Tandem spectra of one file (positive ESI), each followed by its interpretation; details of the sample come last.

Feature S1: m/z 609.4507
67.0547 : 38 [C5H7+]; 81.0704 : 45 [C6H9+]; 93.0699 : 43 [C7H9+]; 95.0860 : 58 [C7H11+]; 109.1013 : 55 [C8H13+]; 119.0857 : 39 [C9H11+]; 121.1014 : 44 [C9H13+]; 133.1013 : 39 [C10H13+]; 135.1165 : 49 [C10H15+]; 161.1322 : 46 [C12H17+]; 225.1641 : 43 [C17H21+]; 265.1940 : 50; 285.0757 : 77 [C16H13O5+]; 517.4034 : 150; 535.4135 : 88; 573.4291 : 47; 591.4418 : 150 [C39H59O4+]; 609.4503 : 999 [C39H61O5+ precursor]
Annotation: Best ion formula, uncertain: C39H61O5+. Estimated probability 0.86. Eluted at 6.8 min.

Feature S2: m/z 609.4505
79.0545 : 51 [C6H7+]; 81.0705 : 36 [C6H9+]; 95.0857 : 90 [C7H11+]; 109.1014 : 40 [C8H13+]; 121.1012 : 76 [C9H13+]; 133.1008 : 51 [C10H13+]; 145.1007 : 37 [C11H13+]; 147.1161 : 35; 149.1328 : 40 [C11H17+]; 171.1166 : 50 [C13H15+]; 197.1324 : 35 [C15H17+]; 213.1632 : 51; 275.1996 : 39; 349.2504 : 41; 517.4046 : 191 [C36H53O2+]; 535.4111 : 105; 591.4401 : 117; 609.4498 : 999 [C39H61O5+ precursor]
Annotation: Best ion formula, uncertain: C39H61O5+. Estimated probability 0.58. Eluted at 6.8 min.

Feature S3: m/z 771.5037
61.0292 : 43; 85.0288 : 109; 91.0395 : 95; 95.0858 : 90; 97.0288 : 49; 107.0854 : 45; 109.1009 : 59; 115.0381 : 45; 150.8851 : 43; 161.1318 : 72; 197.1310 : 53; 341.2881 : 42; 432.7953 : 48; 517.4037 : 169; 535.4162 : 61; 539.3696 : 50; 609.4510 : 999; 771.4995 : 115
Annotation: Small ions: 109.1009 C8H13+, 95.0858 C7H11+, 91.0395 C3H7O3+, 85.0288 C4H5O2+. Formula: undetermined. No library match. Eluted at 6.7 min.

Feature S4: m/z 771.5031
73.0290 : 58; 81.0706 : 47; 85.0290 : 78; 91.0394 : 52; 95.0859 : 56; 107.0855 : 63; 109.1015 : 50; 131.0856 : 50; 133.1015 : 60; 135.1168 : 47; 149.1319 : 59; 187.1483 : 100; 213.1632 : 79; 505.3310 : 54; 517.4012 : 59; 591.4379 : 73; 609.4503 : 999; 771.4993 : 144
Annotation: Small ions: 133.1015 C10H13+, 131.0856 C10H11+, 107.0855 C8H11+, 95.0859 C7H11+, 91.0394 C3H7O3+, 85.0290 C4H5O2+, 73.0290 C3H5O2+. Formula: undetermined. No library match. Eluted at 6.7 min.

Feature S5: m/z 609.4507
67.0547 : 32 [C5H7+]; 81.0703 : 44 [C6H9+]; 83.0863 : 31 [C6H11+]; 95.0858 : 49 [C7H11+]; 109.1010 : 31 [C8H13+]; 121.1011 : 47 [C9H13+]; 145.1008 : 31 [C11H13+]; 173.1325 : 36 [C13H17+]; 183.1172 : 34 [C14H15+]; 185.1324 : 38 [C14H17+]; 209.1311 : 41; 213.1609 : 35; 351.2680 : 48 [C25H35O+]; 393.3159 : 34 [C28H41O+]; 517.4016 : 171; 535.4133 : 88; 591.4402 : 188 [C39H59O4+]; 609.4508 : 999 [C39H61O5+ precursor]
Annotation: Best ion formula, uncertain: C39H61O5+. Estimated probability 0.79. Eluted at 6.8 min.

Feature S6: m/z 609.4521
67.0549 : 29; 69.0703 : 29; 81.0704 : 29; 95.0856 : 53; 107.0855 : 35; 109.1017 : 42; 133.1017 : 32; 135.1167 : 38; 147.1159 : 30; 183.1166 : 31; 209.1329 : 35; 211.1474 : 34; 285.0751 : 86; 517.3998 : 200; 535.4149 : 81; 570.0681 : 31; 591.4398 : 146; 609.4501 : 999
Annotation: Best ion formula, uncertain: C39H61O5+. Eluted at 6.8 min.

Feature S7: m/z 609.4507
81.0703 : 68 [C6H9+]; 107.0857 : 46 [C8H11+]; 109.1010 : 45 [C8H13+]; 121.1011 : 48 [C9H13+]; 131.0853 : 37 [C10H11+]; 135.1165 : 58 [C10H15+]; 145.1007 : 64 [C11H13+]; 149.1327 : 38 [C11H17+]; 159.1169 : 52 [C12H15+]; 173.1325 : 50 [C13H17+]; 185.1325 : 48 [C14H17+]; 199.1480 : 38 [C15H19+]; 211.1494 : 37 [C16H19+]; 405.3062 : 41; 517.4045 : 228 [C36H53O2+]; 535.4154 : 124 [C36H55O3+]; 591.4418 : 187 [C39H59O4+]; 609.4508 : 999 [C39H61O5+ precursor]
Annotation: Best ion formula, uncertain: C39H61O5+. Estimated probability 0.79. Eluted at 6.9 min.

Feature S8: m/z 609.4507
67.0551 : 47 [C5H7+]; 81.0703 : 70 [C6H9+]; 95.0858 : 67 [C7H11+]; 107.0856 : 72 [C8H11+]; 109.1013 : 67 [C8H13+]; 159.1165 : 50 [C12H15+]; 173.1322 : 50 [C13H17+]; 185.1316 : 50; 213.1647 : 44 [C16H21+]; 223.1489 : 43 [C17H19+]; 337.2528 : 68 [C24H33O+]; 361.2365 : 43; 391.2991 : 52; 447.3280 : 59; 517.4047 : 225 [C36H53O2+]; 535.4128 : 126; 591.4442 : 180; 609.4496 : 999 [C39H61O5+ precursor]
Annotation: Best ion formula, uncertain: C39H61O5+. Estimated probability 0.76. Eluted at 6.7 min.

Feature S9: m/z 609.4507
67.0548 : 60 [C5H7+]; 81.0702 : 67 [C6H9+]; 95.0859 : 48 [C7H11+]; 97.1013 : 41 [C7H13+]; 109.1015 : 61 [C8H13+]; 119.0853 : 49 [C9H11+]; 121.1010 : 63 [C9H13+]; 135.1168 : 45 [C10H15+]; 147.1167 : 44 [C11H15+]; 161.1320 : 48 [C12H17+]; 169.1012 : 44 [C13H13+]; 187.1477 : 46 [C14H19+]; 335.2363 : 42; 351.2666 : 43; 517.4047 : 203 [C36H53O2+]; 535.4126 : 127; 591.4384 : 200; 609.4498 : 999 [C39H61O5+ precursor]
Annotation: Best ion formula, uncertain: C39H61O5+. Estimated probability 0.61. Eluted at 6.7 min.

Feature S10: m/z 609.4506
67.0549 : 36 [C5H7+]; 81.0704 : 51 [C6H9+]; 95.0859 : 53 [C7H11+]; 109.1017 : 44 [C8H13+]; 121.1011 : 38 [C9H13+]; 145.1011 : 58 [C11H13+]; 159.1165 : 39 [C12H15+]; 169.1010 : 39 [C13H13+]; 183.1165 : 36 [C14H15+]; 187.1477 : 55 [C14H19+]; 211.1485 : 49 [C16H19+]; 369.0266 : 36; 447.3259 : 45 [C31H43O2+]; 492.4834 : 38; 517.4051 : 185 [C36H53O2+]; 535.4131 : 113; 591.4382 : 167; 609.4505 : 999 [C39H61O5+ precursor]
Annotation: Best ion formula, uncertain: C39H61O5+. Estimated probability 0.79. Eluted at 6.9 min.

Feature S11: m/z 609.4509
67.0549 : 37 [C5H7+]; 93.0699 : 39 [C7H9+]; 95.0859 : 66 [C7H11+]; 97.1019 : 45 [C7H13+]; 107.0858 : 45 [C8H11+]; 133.1010 : 45 [C10H13+]; 147.1164 : 58 [C11H15+]; 161.1333 : 34 [C12H17+]; 169.1017 : 36 [C13H13+]; 173.1324 : 37 [C13H17+]; 197.1332 : 40 [C15H17+]; 225.1629 : 36; 361.1415 : 70; 455.7476 : 33; 517.4056 : 166 [C36H53O2+]; 535.4139 : 82; 591.4404 : 125 [C39H59O4+]; 609.4506 : 999 [C39H61O5+ precursor]
Annotation: Best ion formula, uncertain: C39H61O5+. Estimated probability 0.83. Eluted at 6.7 min.

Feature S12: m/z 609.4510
69.0705 : 34 [C5H9+]; 81.0704 : 47 [C6H9+]; 95.0859 : 52 [C7H11+]; 107.0860 : 40 [C8H11+]; 109.1013 : 46 [C8H13+]; 121.1017 : 48 [C9H13+]; 123.1174 : 35 [C9H15+]; 171.1164 : 46 [C13H15+]; 197.1317 : 39; 223.1477 : 41 [C17H19+]; 334.0625 : 56; 334.0980 : 70; 360.7354 : 36; 368.8990 : 35; 517.4055 : 152 [C36H53O2+]; 535.4151 : 111 [C36H55O3+]; 591.4401 : 182; 609.4501 : 999 [C39H61O5+ precursor]
Annotation: Best ion formula, uncertain: C39H61O5+. Estimated probability 0.73. Eluted at 6.7 min.

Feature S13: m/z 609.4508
81.0702 : 42 [C6H9+]; 95.0856 : 66 [C7H11+]; 109.1012 : 42 [C8H13+]; 119.0853 : 51 [C9H11+]; 145.1005 : 48 [C11H13+]; 159.1156 : 53; 171.1164 : 51 [C13H15+]; 173.1322 : 44 [C13H17+]; 183.1170 : 54 [C14H15+]; 185.1323 : 39 [C14H17+]; 187.1480 : 41 [C14H19+]; 199.1472 : 58; 447.3228 : 43; 499.3923 : 59; 517.4039 : 172 [C36H53O2+]; 535.4124 : 114; 591.4374 : 184; 609.4499 : 999 [C39H61O5+ precursor]
Annotation: Best ion formula, uncertain: C39H61O5+. Estimated probability 0.79. Eluted at 6.8 min.

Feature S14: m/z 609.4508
55.9178 : 32; 67.0549 : 34 [C5H7+]; 81.0704 : 44 [C6H9+]; 95.0861 : 109 [C7H11+]; 121.1010 : 50 [C9H13+]; 161.1326 : 45 [C12H17+]; 173.1322 : 64 [C13H17+]; 197.1320 : 55 [C15H17+]; 226.2482 : 44; 246.1048 : 40 [C18H14O+•]; 318.6537 : 48; 329.2140 : 44; 458.6993 : 42; 461.3392 : 48; 517.4020 : 268; 535.4152 : 123 [C36H55O3+]; 591.4415 : 184 [C39H59O4+]; 609.4503 : 999 [C39H61O5+ precursor]
Annotation: Best ion formula, uncertain: C39H61O5+. This scan alone may not settle the call. Estimated probability 0.84. Eluted at 6.7 min.

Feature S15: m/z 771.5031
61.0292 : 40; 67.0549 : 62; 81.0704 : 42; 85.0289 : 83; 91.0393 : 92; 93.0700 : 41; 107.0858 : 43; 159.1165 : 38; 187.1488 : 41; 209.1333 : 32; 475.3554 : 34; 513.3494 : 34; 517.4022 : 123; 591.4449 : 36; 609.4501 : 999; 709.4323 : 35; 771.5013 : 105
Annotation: Small ions: 91.0393 C3H7O3+, 85.0289 C4H5O2+. Formula: undetermined. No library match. Eluted at 6.9 min.

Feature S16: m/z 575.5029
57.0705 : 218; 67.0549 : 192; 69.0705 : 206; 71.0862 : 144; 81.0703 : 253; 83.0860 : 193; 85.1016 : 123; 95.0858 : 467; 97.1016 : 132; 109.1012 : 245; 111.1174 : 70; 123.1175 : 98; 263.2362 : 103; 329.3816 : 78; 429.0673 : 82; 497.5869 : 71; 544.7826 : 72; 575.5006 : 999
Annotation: Ranked ion formulas (unconfirmed): C37H67O4+ (50% of fragment height). If right, neutral C37H66O4, [M+H]+. Assuming C37H67O4+: main product ions: 123.1175 C9H15+, 111.1174 C8H15+, 109.1012 C8H13+, 97.1016 C7H13+, 95.0858 C7H11+, 85.1016 C6H13+, 83.0860 C6H11+, 81.0703 C6H9+, 71.0862 C5H11+, 69.0705 C5H9+, 67.0549 C5H7+, 57.0705 C4H9+. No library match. Eluted at 6.8 min.

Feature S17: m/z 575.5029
57.0706 : 195 [C4H9+]; 67.0549 : 163 [C5H7+]; 69.0706 : 153 [C5H9+]; 71.0861 : 152 [C5H11+]; 81.0705 : 303 [C6H9+]; 83.0860 : 207 [C6H11+]; 85.1017 : 142 [C6H13+]; 93.0704 : 75 [C7H9+]; 95.0859 : 312 [C7H11+]; 97.1015 : 152 [C7H13+]; 107.0851 : 64 [C8H11+]; 109.1015 : 232 [C8H13+]; 111.1167 : 60 [C8H15+]; 121.1012 : 58 [C9H13+]; 123.1166 : 123 [C9H15+]; 137.1322 : 77 [C10H17+]; 239.2381 : 79 [C16H31O+]; 575.5012 : 999 [C37H67O4+ precursor]
Annotation: Likely formula C37H68O5 ([M+H-H2O]+, ion C37H67O4+). Estimated probability 0.74. Eluted at 6.9 min.

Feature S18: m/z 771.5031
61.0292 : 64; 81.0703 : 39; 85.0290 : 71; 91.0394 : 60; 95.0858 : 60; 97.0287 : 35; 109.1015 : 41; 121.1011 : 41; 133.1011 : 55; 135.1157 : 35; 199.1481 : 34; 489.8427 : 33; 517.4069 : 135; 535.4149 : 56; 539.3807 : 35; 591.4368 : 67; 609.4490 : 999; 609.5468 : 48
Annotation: Small ions: 133.1011 C10H13+, 95.0858 C7H11+, 91.0394 C3H7O3+, 85.0290 C4H5O2+. Formula: undetermined. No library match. Eluted at 6.7 min.

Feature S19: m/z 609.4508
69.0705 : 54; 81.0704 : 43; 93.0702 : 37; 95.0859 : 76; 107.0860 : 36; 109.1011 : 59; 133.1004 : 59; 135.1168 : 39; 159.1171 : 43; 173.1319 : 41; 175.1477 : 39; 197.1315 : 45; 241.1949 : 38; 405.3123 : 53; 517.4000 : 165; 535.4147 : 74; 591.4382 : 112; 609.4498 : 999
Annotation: Best ion formula, uncertain: C39H61O5+. Eluted at 6.8 min.

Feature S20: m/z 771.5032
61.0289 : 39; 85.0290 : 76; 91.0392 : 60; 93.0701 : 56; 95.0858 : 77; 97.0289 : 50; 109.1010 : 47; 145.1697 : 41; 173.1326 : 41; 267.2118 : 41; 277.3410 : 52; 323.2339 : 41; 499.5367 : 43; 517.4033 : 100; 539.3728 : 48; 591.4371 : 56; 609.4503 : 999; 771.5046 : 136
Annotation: Small ions: 97.0289 C5H5O2+, 95.0858 C7H11+, 93.0701 C7H9+, 91.0392 C3H7O3+, 85.0290 C4H5O2+. Formula: undetermined. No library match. Eluted at 6.6 min.

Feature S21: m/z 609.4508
81.0703 : 97 [C6H9+]; 93.0700 : 42 [C7H9+]; 95.0857 : 67 [C7H11+]; 109.1012 : 65 [C8H13+]; 133.1010 : 55 [C10H13+]; 135.1168 : 36 [C10H15+]; 143.0850 : 36 [C11H11+]; 147.1165 : 38 [C11H15+]; 149.1324 : 36 [C11H17+]; 159.1161 : 34; 161.1319 : 37 [C12H17+]; 183.1162 : 49 [C14H15+]; 185.1332 : 72 [C14H17+]; 201.1626 : 33; 517.4044 : 204 [C36H53O2+]; 535.4128 : 87; 591.4421 : 169 [C39H59O4+]; 609.4495 : 999 [C39H61O5+ precursor]
Annotation: Best ion formula, uncertain: C39H61O5+. Estimated probability 0.79. Eluted at 6.9 min.

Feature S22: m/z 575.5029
55.0549 : 72 [C4H7+]; 57.0706 : 182 [C4H9+]; 67.0549 : 176 [C5H7+]; 69.0707 : 117 [C5H9+]; 71.0862 : 188 [C5H11+]; 81.0703 : 301 [C6H9+]; 83.0860 : 210 [C6H11+]; 85.1016 : 99 [C6H13+]; 93.0702 : 87 [C7H9+]; 95.0858 : 432 [C7H11+]; 97.1015 : 126 [C7H13+]; 109.1012 : 235 [C8H13+]; 123.1170 : 160 [C9H15+]; 239.2362 : 91; 263.2366 : 79 [C18H31O+]; 334.0647 : 80; 334.1006 : 141; 575.5024 : 999 [C37H67O4+ precursor]
Annotation: Likely formula C37H68O5 ([M+H-H2O]+, ion C37H67O4+). Estimated probability 0.73. Eluted at 6.8 min.

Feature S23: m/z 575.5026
57.0706 : 184 [C4H9+]; 67.0549 : 160 [C5H7+]; 69.0705 : 177 [C5H9+]; 71.0861 : 160 [C5H11+]; 81.0705 : 255 [C6H9+]; 83.0860 : 238 [C6H11+]; 85.1017 : 138 [C6H13+]; 95.0861 : 328 [C7H11+]; 97.1015 : 201 [C7H13+]; 109.1013 : 182 [C8H13+]; 111.1169 : 114 [C8H15+]; 121.1015 : 94 [C9H13+]; 123.1169 : 69 [C9H15+]; 137.1321 : 101 [C10H17+]; 239.2368 : 100 [C16H31O+]; 289.0537 : 101; 334.1049 : 125; 575.5029 : 999 [C37H67O4+ precursor]
Annotation: Likely formula C37H68O5 ([M+H-H2O]+, ion C37H67O4+). Estimated probability 0.74. Eluted at 6.9 min.

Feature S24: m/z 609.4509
67.0547 : 47 [C5H7+]; 81.0703 : 37 [C6H9+]; 83.0864 : 46 [C6H11+]; 95.0858 : 89 [C7H11+]; 109.1009 : 37 [C8H13+]; 121.1009 : 64 [C9H13+]; 159.1165 : 34 [C12H15+]; 197.1325 : 44 [C15H17+]; 239.1801 : 37 [C18H23+]; 339.2699 : 39 [C24H35O+]; 410.3677 : 35; 449.3400 : 42; 517.4022 : 155; 535.4141 : 66 [C36H55O3+]; 559.9572 : 46; 582.1060 : 42; 591.4362 : 155; 609.4497 : 999 [C39H61O5+ precursor]
Annotation: Best ion formula, uncertain: C39H61O5+. Estimated probability 0.61. Eluted at 6.7 min.

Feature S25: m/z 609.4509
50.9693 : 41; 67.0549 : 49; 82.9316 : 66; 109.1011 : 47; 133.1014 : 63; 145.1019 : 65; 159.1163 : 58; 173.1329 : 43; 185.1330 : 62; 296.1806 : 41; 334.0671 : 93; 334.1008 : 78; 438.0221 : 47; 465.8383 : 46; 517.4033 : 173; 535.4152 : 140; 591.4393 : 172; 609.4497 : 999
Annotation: Best ion formula, uncertain: C39H61O5+. Eluted at 6.6 min.

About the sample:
Organism: Tradescantia
Acquired on: Orbitrap Fusion
This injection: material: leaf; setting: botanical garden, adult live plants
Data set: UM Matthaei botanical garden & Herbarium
